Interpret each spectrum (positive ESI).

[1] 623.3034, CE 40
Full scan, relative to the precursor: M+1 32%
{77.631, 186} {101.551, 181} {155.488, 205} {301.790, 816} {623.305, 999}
Composition C30H48NaO12+; not identified further. This ion alone may not settle the call. Some main peaks are unassigned, so the spectrum may be mixed. It comes off at 0.9 min.

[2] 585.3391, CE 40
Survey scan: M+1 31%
{81.071, 407}(C6H9+) {84.082, 405}(C5H10N+) {99.045, 378}(C5H7O2+) {102.092, 201}(C5H12NO+) {115.040, 259}(C5H7O3+)
{123.117, 501}(C9H15+) {145.050, 182}(C6H9O4+) {152.150, 147} {159.065, 397} {202.109, 200}(C9H16NO4+)
{216.123, 999} {301.799, 201} {305.088, 146}(C12H17O9+) {371.222, 344} {585.340, 682}(precursor)
Ion formula probably C29H49N2O10+. Estimated probability 0.58. It comes off at 0.8 min.

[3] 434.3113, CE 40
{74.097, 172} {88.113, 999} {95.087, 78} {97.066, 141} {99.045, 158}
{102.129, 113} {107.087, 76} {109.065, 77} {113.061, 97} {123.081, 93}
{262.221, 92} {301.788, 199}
Candidate ion formulas, none certain: C22H44NO7+ (score 0.83, explains 67%). Assuming C22H44NO7+: main product ions: 123.081 C8H11O+, 113.061 C6H9O2+, 109.065 C7H9O+, 107.087 C8H11+, 102.129 C6H16N+, 99.045 C5H7O2+, 97.066 C6H9O+, 95.087 C7H11+, 88.113 C5H14N+, 74.097 C4H12N+. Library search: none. The spectrum may be mixed. It comes off at 0.6 min.

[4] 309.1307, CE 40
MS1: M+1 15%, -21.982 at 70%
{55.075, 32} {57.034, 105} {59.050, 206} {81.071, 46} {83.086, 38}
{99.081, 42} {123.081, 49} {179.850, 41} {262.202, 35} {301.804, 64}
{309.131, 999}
Small ions: 99.081 C6H11O+, 83.086 C6H11+, 81.071 C6H9+, 59.050 C3H7O+. Formula: undetermined. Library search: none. It comes off at 0.6 min.

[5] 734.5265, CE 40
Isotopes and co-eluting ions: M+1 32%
{57.071, 195}(C4H9+) {71.086, 309}(C5H11+) {73.066, 65}(C4H9O+) {85.102, 151}(C6H13+) {87.045, 130}(C4H7O2+)
{89.060, 999}(C4H9O2+) {133.086, 480}(C6H13O3+) {177.113, 194}(C8H17O4+) {184.075, 77} {192.999, 50}(C5H5O8+)
{215.200, 94} {259.226, 67} {275.886, 55} {301.791, 76} {446.810, 56}
[M+NH4]+ of C35H72O14; a weak lead is CCCCCCCCCOCCOCCOCCOCCOCCOCCOCCOCCOCCOCCOCCOCCOCCO or something close to it. Class: Organooxygen compounds. Estimated probability 0.52. It comes off at 1.0 min.
Chance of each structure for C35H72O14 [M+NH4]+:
- 0.40 CCCCCCCCCOCCOCCOCCOCCOCCOCCOCCOCCOCCOCCOCCOCCOCCO
- 0.60 something else

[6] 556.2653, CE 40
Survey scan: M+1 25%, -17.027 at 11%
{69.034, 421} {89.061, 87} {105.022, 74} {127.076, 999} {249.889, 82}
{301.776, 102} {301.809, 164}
Small ions: 127.076 C7H11O2+, 69.034 C4H5O+. Candidate ion formulas, none certain: C29H38N3O8+ (score 0.22, explains 60%). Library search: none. It comes off at 1.0 min.

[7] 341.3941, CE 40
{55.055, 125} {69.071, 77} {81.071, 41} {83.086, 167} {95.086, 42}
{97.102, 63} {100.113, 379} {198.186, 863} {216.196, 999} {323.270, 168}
Small ions: 100.113 C6H14N+, 97.102 C7H13+, 83.086 C6H11+, 69.071 C5H9+. Formula: undetermined. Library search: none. The spectrum may be mixed. It comes off at 0.8 min.

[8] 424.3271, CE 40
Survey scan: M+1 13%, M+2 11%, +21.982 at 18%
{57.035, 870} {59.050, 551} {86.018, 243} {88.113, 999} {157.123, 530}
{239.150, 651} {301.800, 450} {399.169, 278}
Small ions: 157.123 C9H17O2+, 88.113 C5H14N+. Formula: undetermined. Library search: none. It comes off at 0.8 min.

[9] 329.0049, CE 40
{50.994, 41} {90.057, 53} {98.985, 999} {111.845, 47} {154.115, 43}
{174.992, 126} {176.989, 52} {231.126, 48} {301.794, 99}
Ion formula probably C9H19Cl3O4P+. The selected precursor is its M+2 isotope peak. Estimated probability 0.61. It comes off at 0.9 min.

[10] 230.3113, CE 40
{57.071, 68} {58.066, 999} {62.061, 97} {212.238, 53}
Formula: undetermined. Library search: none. The spectrum may be mixed. It comes off at 0.8 min.

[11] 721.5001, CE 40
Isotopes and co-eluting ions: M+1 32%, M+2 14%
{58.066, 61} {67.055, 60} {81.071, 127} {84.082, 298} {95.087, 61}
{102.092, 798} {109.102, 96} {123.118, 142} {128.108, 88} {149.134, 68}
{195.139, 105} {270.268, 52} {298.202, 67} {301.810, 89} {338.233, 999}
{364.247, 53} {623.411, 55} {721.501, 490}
Small ions: 149.134 C11H17+, 128.108 C7H14NO+, 123.118 C9H15+, 109.102 C8H13+, 102.092 C5H12NO+, 95.087 C7H11+, 84.082 C5H10N+. Commonly read as 84.082 (lysine or pipecolate immonium), though other structures fit. Candidate ion formulas, none certain: C40H69N2O9+ (score 0.35, explains 81%). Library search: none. It comes off at 0.7 min.

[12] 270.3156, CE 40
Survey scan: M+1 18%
{52.927, 12} {57.071, 59}(C4H9+) {58.066, 35}(C3H8N+) {71.086, 44}(C5H11+) {109.860, 10}
{137.002, 13} {140.035, 10} {150.955, 11} {156.176, 18}(C10H22N+) {158.191, 159}(C10H24N+)
{174.888, 13} {270.316, 999}(precursor)
C18H40N+; most likely C18H40N as [M]+. No structure assigned. Class: Organonitrogen compounds. Estimated probability 0.87. It comes off at 0.9 min.
Chance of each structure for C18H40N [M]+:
- 0.29 Dimethyldioctylammonium, CCCCCCCC[N+](C)(C)CCCCCCCC
- 0.71 something else

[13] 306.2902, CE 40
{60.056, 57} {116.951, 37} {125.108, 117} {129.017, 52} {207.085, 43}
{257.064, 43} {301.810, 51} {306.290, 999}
[M+H]+ of C19H35N3; best candidate, uncertain: 1,2,3-tricyclohexylguanidine, C1CCC(N=C(NC2CCCCC2)NC2CCCCC2)CC1. It comes off at 0.8 min.

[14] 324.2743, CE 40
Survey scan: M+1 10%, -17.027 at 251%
{57.071, 113}(C4H9+) {59.050, 999}(C3H7O+) {87.046, 61} {113.060, 240}(C6H9O2+) {115.113, 163}(C7H15O+)
{117.092, 95}(C6H13O2+) {173.154, 152}(C10H21O2+) {179.186, 44} {182.055, 47} {307.250, 138}(C16H35O5+ (NH3 lost))
C16H38NO5+; most likely C16H34O5 as [M+NH4]+. No structure assigned. Class: Organooxygen compounds. Estimated probability 0.97. It comes off at 0.8 min.
Chance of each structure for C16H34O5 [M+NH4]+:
- 0.30 CCCCOCC(C)OCC(C)OCC(C)OCC(C)O
- 0.21 3-[3-[3-(3-butoxypropoxy)propoxy]propoxy]propan-1-ol, CCCCOCCCOCCCOCCCOCCCO
- 0.07 2-[2-[2-(2-butoxypropoxy)propoxy]propoxy]propan-1-ol, CCCCOC(C)COC(C)COC(C)COC(C)CO
- 0.42 something else

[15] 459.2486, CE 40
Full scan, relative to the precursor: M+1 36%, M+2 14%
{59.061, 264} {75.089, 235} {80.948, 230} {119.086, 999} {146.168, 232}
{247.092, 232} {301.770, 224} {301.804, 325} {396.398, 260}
Small ions: 119.086 C9H11+, 59.061 C2H7N2+. Formula: undetermined. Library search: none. It comes off at 0.7 min.

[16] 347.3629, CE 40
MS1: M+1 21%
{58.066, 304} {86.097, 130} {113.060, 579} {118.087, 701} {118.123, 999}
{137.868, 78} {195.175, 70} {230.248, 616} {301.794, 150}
Small ions: 118.123 C6H16NO+, 118.087 C5H12NO2+, 113.060 C6H9O2+, 86.097 C5H12N+. Formula: undetermined. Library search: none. It comes off at 0.9 min.

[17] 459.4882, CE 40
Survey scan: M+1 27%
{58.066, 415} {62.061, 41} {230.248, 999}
Ion formula probably C28H63N2O2+. It comes off at 0.8 min.

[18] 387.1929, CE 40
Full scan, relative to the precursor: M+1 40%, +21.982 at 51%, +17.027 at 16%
{55.055, 71}(C4H7+) {56.903, 59} {57.071, 198}(C4H9+) {59.061, 77}(C2H7N2+) {71.050, 141}(C4H7O+)
{74.097, 69}(C4H12N+) {83.050, 306}(C5H7O+) {175.016, 870} {231.079, 81} {270.140, 72}
{275.070, 110} {301.788, 139} {331.131, 999}(C17H19N2O5+ (C4H8 lost)) {365.300, 71} {387.195, 281}(precursor)
Ion formula probably C21H27N2O5+. Estimated probability 0.75. It comes off at 0.8 min.

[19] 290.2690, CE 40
{65.094, 87} {88.076, 315}(C4H10NO+) {88.083, 105} {242.248, 355}(C15H32NO+ (CH4O2 lost)) {290.269, 999}(precursor)
Composition C16H36NO3+; not identified further. Estimated probability 1.00. It comes off at 0.8 min.
Chance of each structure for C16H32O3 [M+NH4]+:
- 0.27 16-hydroxypalmitic acid, O=C(O)CCCCCCCCCCCCCCCO
- 0.73 something else

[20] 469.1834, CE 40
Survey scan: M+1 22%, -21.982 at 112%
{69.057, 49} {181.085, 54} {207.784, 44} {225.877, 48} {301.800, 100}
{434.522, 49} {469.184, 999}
Ion formula probably C24H30NaO8+. A better scan would help confirm this. It comes off at 0.6 min.

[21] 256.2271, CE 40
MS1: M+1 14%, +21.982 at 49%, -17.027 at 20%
{55.055, 336}(C4H7+) {57.071, 222}(C4H9+) {62.030, 180} {67.055, 668}(C5H7+) {69.071, 611}(C5H9+)
{81.071, 772}(C6H9+) {83.086, 332}(C6H11+) {95.086, 999}(C7H11+) {97.102, 410}(C7H13+) {107.086, 316}(C8H11+)
{109.102, 407}(C8H13+) {203.180, 413}(C15H23+ (2 H2O + NH3 lost)) {221.191, 259}(C15H25O+ (H2O + NH3 lost)) {223.977, 214} {239.203, 213}(C15H27O2+ (NH3 lost))
{256.229, 295}(precursor)
C15H30NO2+; most likely C15H26O2 as [M+NH4]+. No structure assigned. Estimated probability 0.84. It comes off at 0.7 min.

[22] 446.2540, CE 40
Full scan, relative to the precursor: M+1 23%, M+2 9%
{69.034, 104}(C4H5O+) {81.070, 56}(C6H9+) {91.055, 45}(C7H7+) {102.092, 95} {107.086, 225}(C8H11+)
{119.086, 999}(C9H11+) {135.081, 286}(C9H11O+) {281.138, 59} {301.792, 46} {415.213, 74}(C24H31O6+ (CH5N lost))
C25H36NO6+; most likely C25H32O6 as [M+NH4]+. No structure assigned. Estimated probability 0.87. It comes off at 0.7 min.
Chance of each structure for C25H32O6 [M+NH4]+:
- 0.13 Cc1ccc(C2OC(C(O)CO)C3OC(c4ccc(C)c(C)c4)OC(C)C3O2)cc1C
- 0.09 Cc1ccc(C2OC3COC(c4ccc(C(C)C)cc4)OC3C(C(O)CO)O2)cc1C
- 0.05 Cc1ccc(C2OCC3OC(c4ccc(C(C)C)cc4)OC(C(O)CO)C3O2)cc1C
- 0.73 something else

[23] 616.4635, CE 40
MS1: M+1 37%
{57.034, 159}(C3H5O+) {59.050, 999}(C3H7O+) {95.026, 105} {117.092, 283}(C6H13O2+) {175.134, 156}(C9H19O3+)
{301.773, 135} {301.807, 149}
Likely PPG (10), CC(O)COC(C)COC(C)COC(C)COC(C)COC(C)COC(C)COC(C)COC(C)COC(C)CO (C30H62O11, [M+NH4]+). Class: Organooxygen compounds. Estimated probability 0.79. It comes off at 0.8 min.
Chance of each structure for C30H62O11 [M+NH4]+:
- 0.79 PPG (10), CC(O)COC(C)COC(C)COC(C)COC(C)COC(C)COC(C)COC(C)COC(C)COC(C)CO
- 0.06 CC(O)COC(C)COC(C)COC(C)COC(C)COCC(C)OCC(C)OCC(C)OCC(C)OCC(C)O
- 0.15 something else

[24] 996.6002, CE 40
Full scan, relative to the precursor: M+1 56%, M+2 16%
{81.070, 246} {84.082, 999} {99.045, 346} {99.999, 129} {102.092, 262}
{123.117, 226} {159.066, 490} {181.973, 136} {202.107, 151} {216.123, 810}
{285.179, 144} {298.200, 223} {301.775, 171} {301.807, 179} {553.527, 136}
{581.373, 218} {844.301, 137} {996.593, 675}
Small ions: 123.117 C9H15+, 102.092 C5H12NO+, 99.045 C5H7O2+, 84.082 C5H10N+, 81.070 C6H9+. Commonly read as 84.082 (lysine or pipecolate immonium), though other structures fit. Formula: undetermined. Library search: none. It comes off at 0.8 min.

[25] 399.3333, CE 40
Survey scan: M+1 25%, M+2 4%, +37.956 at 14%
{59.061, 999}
Small ions: 59.061 C2H7N2+. Candidate ion formulas, none certain: C21H43N4O3+ (score 0.24, explains 49%). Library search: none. It comes off at 0.8 min.

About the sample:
Sample origin: Homo sapiens
Mass spectrometer: Thermo Q Exactive HF hybrid Orbitrap
Study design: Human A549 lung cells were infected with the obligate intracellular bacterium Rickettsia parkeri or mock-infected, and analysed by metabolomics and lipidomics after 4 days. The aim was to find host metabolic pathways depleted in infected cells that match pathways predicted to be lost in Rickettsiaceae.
Treatment: mock infection (DMEM only)
Strain: A549
Material: A549 cells
Time: 4 days
Title: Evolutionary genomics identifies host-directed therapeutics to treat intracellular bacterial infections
